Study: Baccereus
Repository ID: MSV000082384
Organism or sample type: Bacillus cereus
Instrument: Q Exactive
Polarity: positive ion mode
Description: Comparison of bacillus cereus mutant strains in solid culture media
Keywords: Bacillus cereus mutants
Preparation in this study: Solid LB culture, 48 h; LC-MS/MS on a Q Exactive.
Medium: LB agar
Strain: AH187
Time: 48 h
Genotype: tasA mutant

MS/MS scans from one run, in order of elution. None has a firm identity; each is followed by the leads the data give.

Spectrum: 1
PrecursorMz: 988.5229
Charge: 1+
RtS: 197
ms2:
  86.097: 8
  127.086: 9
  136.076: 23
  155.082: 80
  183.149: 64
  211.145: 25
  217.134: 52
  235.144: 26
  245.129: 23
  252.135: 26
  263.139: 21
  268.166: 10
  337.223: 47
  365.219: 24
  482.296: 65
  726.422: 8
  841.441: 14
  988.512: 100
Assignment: Small ions: 155.082 C7H11N2O2+, 136.076 C8H10NO+, 127.086 C6H11N2O+, 86.097 C5H12N+.

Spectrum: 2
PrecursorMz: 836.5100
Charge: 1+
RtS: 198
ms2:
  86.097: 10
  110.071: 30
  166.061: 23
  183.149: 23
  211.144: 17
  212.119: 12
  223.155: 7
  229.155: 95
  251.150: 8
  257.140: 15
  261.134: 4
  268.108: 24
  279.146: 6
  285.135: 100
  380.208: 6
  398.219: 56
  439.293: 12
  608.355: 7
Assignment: Small ions: 110.071 C5H8N3+, 86.097 C5H12N+.

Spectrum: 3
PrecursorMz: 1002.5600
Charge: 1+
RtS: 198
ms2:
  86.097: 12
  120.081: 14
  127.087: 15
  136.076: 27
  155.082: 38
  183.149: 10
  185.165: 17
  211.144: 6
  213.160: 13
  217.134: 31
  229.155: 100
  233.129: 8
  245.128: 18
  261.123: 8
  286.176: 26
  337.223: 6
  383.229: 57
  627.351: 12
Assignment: Small ions: 155.082 C7H11N2O2+, 136.076 C8H10NO+, 127.087 C6H11N2O+, 120.081 C8H10N+, 86.097 C5H12N+.

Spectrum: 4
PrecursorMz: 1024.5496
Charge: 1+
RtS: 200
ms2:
  169.134: 6  # C9H17N2O+
  195.076: 3  # C7H9N5O2+•
  197.129: 3  # C10H17N2O2+
  263.139: 25  # C14H19N2O3+
  264.143: 8
  265.147: 3
  292.127: 12
  360.192: 24
  361.194: 16
  362.202: 3
  370.212: 4
  405.212: 4
  439.197: 4
  536.250: 8
  614.333: 12
  814.416: 4
  911.461: 22
  1024.549: 100  # precursor
Assignment: Best ion formula, uncertain: C52H75N9NaO11+. This scan alone may not settle the call.

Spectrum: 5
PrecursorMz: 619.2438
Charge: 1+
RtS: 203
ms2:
  75.027: 7  # C3H7S+
  103.021: 3
  116.071: 51  # C5H10NO2+
  120.081: 3
  186.059: 6  # C8H12NO2S+
  214.053: 10  # C9H12NO3S+
  217.134: 22  # C13H17N2O+
  229.155: 3
  232.064: 39  # C9H14NO4S+
  245.129: 7  # C14H17N2O2+
  247.113: 2
  260.059: 9  # C10H14NO5S+
  329.117: 17
  357.112: 100  # C15H21N2O6S+
  360.191: 3
Assignment: Best ion formula, uncertain: C29H39N4O9S+.

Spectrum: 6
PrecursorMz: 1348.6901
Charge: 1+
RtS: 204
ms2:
  125.071: 28  # C6H9N2O+
  130.065: 6  # C9H8N+
  159.092: 23  # C10H11N2+
  183.149: 36  # C10H19N2O+
  228.134: 13  # C10H18N3O3+
  256.145: 30  # C15H18N3O+
  266.114: 45  # C12H16N3O4+
  284.140: 26  # C16H18N3O2+
  351.203: 100
  379.198: 39
  399.167: 25
  450.271: 12
  478.267: 31
  513.208: 6
  527.226: 12
  591.349: 7
  644.304: 43
  758.343: 9
Assignment: Best ion formula, uncertain: C63H94N15O18+.

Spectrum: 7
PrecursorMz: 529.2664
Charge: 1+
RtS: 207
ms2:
  130.065: 11  # C9H8N+
  227.118: 67  # C14H15N2O+
  229.155: 14  # C11H21N2O3+
  255.113: 100  # C15H15N2O2+
  283.108: 42  # C16H15N2O3+
  380.161: 6  # C21H22N3O4+
Assignment: C27H37N4O7+; most likely C27H36N4O7 as [M+H]+. No structure assigned. This ion alone may not settle the call.

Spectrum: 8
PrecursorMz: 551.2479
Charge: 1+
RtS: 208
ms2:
  89.060: 5
  138.053: 6  # C5H9NNaO2+
  154.084: 3  # C6H13NNaO2+
  251.137: 19  # C11H20N2NaO3+
  255.113: 2  # C15H15N2O2+
  277.094: 3
  279.111: 2  # C15H16N2NaO2+
  295.106: 5  # C15H16N2NaO3+
  305.090: 22  # C16H14N2NaO3+
  323.100: 19
  341.112: 13  # C16H18N2NaO5+
  364.201: 4
  420.153: 25  # C21H23N3NaO5+
  437.180: 2  # C21H26N4NaO5+
  438.164: 41  # C21H25N3NaO6+
  505.242: 6  # C26H34N4NaO5+
  533.238: 43  # C27H34N4NaO6+
  551.248: 100  # precursor
Assignment: C27H36N4NaO7+; most likely C27H36N4O7 as [M+Na]+. No structure assigned.

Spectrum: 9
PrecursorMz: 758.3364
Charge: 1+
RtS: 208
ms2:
  89.060: 5
  138.052: 2  # C5H9NNaO2+
  184.075: 3
  229.155: 2  # C11H21N2O3+
  270.074: 2  # C13H13NNaO4+
  301.115: 8
  301.152: 6  # C15H22N2NaO3+
  360.192: 3  # C19H26N3O4+
  398.163: 2
  398.209: 13
  498.220: 4
  511.254: 2
  515.264: 13
  561.269: 17
  615.280: 4
  658.322: 37
  661.287: 12
  758.337: 100  # precursor
Assignment: C38H49N5NaO10+; most likely C38H49N5O10 as [M+Na]+. No structure assigned.

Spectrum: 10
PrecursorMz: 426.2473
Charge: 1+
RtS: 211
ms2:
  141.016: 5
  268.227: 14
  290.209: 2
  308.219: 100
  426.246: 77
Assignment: Ranked ion formulas (unconfirmed): C20H37NNaO7+, score 0.21.

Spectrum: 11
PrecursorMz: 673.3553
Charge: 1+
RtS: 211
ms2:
  151.047: 2
  224.066: 2
  229.155: 10  # C11H21N2O3+
  237.120: 3  # C7H17N4O5+
  312.035: 2
  334.173: 5
  349.174: 9
  355.152: 3
  369.279: 2  # C25H37O2+
  402.237: 13
  404.082: 3  # C14H15N5NaO8+
  417.210: 4
  448.241: 9
  462.234: 8
  545.295: 23
  628.336: 18
  656.330: 4  # C31H47N5NaO9+
  673.356: 100  # precursor
Assignment: Best ion formula, uncertain: C31H50N6NaO9+.

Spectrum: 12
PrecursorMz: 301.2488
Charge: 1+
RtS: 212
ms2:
  81.070: 4
  84.081: 100  # C5H10N+
  85.101: 3
  95.086: 4
  101.108: 2
  129.102: 87  # C6H13N2O+
  130.086: 47  # C6H12NO2+
  147.113: 29  # C6H15N2O2+
  155.143: 2
  238.217: 5  # C15H28NO+
  241.200: 3
  265.228: 4  # C16H29N2O+
  283.238: 4  # C16H31N2O2+
  284.221: 3
  301.248: 55  # precursor
Assignment: Tentatively Lys-C10:0, CCCCCCCCCC(=O)NC(CCCCN)C(=O)O (C16H32N2O3, [M+H]+).
Structure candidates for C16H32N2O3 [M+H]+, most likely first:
Lys-C10:0, CCCCCCCCCC(=O)NC(CCCCN)C(=O)O, p=65%
other, p=35%

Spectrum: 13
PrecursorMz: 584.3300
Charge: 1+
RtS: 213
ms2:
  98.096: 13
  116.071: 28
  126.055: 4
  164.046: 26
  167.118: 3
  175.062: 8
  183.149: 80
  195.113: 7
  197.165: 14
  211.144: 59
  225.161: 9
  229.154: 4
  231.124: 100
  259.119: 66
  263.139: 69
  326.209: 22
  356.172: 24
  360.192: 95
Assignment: Small ions: 116.071 C5H10NO2+, 98.096 C6H12N+.

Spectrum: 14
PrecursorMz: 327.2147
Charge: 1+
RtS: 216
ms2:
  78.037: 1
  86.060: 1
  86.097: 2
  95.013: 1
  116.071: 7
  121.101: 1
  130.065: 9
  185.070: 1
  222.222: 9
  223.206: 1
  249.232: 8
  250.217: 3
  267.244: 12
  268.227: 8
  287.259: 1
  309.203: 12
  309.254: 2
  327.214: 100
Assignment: Mass differences fit H2O to 309.203. Small ions: 130.065 C9H8N+, 121.101 C9H13+, 116.071 C5H10NO2+, 95.013 C5H3O2+, 86.097 C5H12N+, 86.060 C4H8NO+.

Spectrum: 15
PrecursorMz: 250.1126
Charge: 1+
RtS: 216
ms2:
  134.046: 4
  165.023: 3
  182.050: 100  # C6H8N5S+
  194.050: 18  # C7H8N5S+
  250.112: 48  # precursor
Assignment: Tentatively N-(3-methylbut-2-enyl)-2-methylsulfanyl-7H-purin-6-amine, CSc1nc(NCC=C(C)C)c2[nH]cnc2n1 (C11H15N5S, [M+H]+).
Structure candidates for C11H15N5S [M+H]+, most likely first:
N-(3-methylbut-2-enyl)-2-methylsulfanyl-7H-purin-6-amine, CSc1nc(NCC=C(C)C)c2[nH]cnc2n1, p=61%
other, p=39%
